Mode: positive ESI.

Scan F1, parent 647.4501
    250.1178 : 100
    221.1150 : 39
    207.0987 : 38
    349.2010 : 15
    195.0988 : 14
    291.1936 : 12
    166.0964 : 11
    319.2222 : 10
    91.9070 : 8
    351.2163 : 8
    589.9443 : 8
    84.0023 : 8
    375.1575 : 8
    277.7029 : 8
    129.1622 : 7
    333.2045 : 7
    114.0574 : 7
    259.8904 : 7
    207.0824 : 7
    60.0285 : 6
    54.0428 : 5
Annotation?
C36H64NaO8+; most likely C36H64O8 as [M+Na]+. No structure assigned. Likely class: Fatty Acyls. (p = 0.88). Eluted at 399 s.
Fragment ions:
195.0988: C9H16NaO3+
207.0987: C10H16NaO3+
221.1150: C11H18NaO3+
291.1936: C16H28NaO3+
333.2045: C18H30NaO4+
349.2010: C20H29O5+
351.2163: C20H31O5+

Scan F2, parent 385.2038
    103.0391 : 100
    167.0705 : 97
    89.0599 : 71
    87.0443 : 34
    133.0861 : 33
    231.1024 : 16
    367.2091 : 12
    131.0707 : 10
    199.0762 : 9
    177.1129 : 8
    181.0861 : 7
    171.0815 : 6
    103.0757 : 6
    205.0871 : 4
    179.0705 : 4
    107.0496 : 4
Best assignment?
Small ions: 167.0705 C9H11O3+, 133.0861 C6H13O3+, 131.0707 C6H11O3+, 103.0757 C5H11O2+, 103.0391 C4H7O3+, 89.0599 C4H9O2+, 87.0443 C4H7O2+. Eluted at 140 s.

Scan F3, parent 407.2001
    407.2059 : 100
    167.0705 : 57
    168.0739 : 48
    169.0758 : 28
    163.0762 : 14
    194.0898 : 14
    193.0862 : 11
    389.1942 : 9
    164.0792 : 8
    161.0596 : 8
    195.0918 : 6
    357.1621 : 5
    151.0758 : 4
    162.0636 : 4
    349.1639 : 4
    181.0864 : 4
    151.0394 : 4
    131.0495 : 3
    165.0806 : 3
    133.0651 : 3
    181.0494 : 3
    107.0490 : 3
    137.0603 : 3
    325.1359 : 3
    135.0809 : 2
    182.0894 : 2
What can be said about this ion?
Small ions: 167.0705 C9H11O3+, 151.0758 C9H11O2+. Eluted at 173 s.

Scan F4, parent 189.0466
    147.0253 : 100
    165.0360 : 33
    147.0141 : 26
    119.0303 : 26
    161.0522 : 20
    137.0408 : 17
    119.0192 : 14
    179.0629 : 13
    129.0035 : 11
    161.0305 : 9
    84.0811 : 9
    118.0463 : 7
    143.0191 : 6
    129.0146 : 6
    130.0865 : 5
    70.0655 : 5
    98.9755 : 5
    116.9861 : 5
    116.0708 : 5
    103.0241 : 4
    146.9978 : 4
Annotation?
Losses from the precursor: CO to 161.0522. Eluted at 19 s.

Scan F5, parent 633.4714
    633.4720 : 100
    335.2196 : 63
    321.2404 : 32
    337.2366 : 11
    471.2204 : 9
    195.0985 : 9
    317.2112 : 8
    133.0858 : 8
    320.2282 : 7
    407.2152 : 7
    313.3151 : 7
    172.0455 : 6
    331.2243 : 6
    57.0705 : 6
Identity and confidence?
C36H66NaO7+; most likely C36H66O7 as [M+Na]+. No structure assigned. (p = 0.78). Eluted at 401 s.
Ranked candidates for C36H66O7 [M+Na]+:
CCCCCC=CCC(O)C(O)CCCCCCCC(=O)OOC(=O)CCCCCCCC=CCC(O)CCCCCC (in silico) (15%)
CCCCCCC(O)CC=CCCCCCCCC(=O)OOOC(=O)CCCCCCCC=CCC(O)CCCCCC (6%)
not listed (79%)
Fragment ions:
57.0705: C4H9+
195.0985: C9H16NaO3+
317.2112: C20H29O3+
321.2404: C18H34NaO3+
331.2243: C19H32NaO3+
335.2196: C18H32NaO4+
337.2366: C20H33O4+
633.4720: C36H66NaO7+ precursor

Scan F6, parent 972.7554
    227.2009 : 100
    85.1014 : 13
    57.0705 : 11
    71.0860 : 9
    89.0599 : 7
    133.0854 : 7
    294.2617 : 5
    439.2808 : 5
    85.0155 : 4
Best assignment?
Small ions: 89.0599 C4H9O2+, 85.1014 C6H13+, 71.0860 C5H11+, 57.0705 C4H9+. Eluted at 462 s.

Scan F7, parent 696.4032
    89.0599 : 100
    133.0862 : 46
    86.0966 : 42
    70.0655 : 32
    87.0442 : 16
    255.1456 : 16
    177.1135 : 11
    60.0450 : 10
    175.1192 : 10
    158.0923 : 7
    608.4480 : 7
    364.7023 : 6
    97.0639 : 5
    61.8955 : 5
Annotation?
C31H54N9O9+; most likely C31H53N9O9 as [M+H]+. No structure assigned. Likely class: Polypeptides. A better scan would help confirm this. (p = 0.91). Eluted at 170 s.
Fragment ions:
60.0450: C2H6NO+
70.0655: C4H8N+
86.0966: C5H12N+
87.0442: C4H7O2+
158.0923: C6H12N3O2+
175.1192: C6H15N4O2+
255.1456: C11H19N4O3+

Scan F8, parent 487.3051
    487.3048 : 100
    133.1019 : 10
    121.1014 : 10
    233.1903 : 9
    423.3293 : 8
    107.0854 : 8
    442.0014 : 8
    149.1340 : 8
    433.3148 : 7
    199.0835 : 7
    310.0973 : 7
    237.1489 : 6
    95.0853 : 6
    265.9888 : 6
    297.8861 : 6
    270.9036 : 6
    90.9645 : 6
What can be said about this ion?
Ion formula probably C29H43O6+. Eluted at 396 s.

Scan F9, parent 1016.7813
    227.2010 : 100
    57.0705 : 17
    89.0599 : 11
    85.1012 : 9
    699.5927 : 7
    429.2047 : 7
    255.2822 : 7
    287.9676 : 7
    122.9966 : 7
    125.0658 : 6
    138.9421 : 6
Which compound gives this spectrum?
Small ions: 89.0599 C4H9O2+, 85.1012 C6H13+. Eluted at 461 s.

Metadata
Source: Homo sapiens
Mass spectrometer: Q Exactive
Treatment: bacteriophage therapy with antibiotics
Material: skin swab
Method: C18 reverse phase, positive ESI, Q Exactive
Time: day 23
Clinical group: Staphylococcus aureus device infection
Extract: ethanol-water (1:1)
Title: Bacteriophage
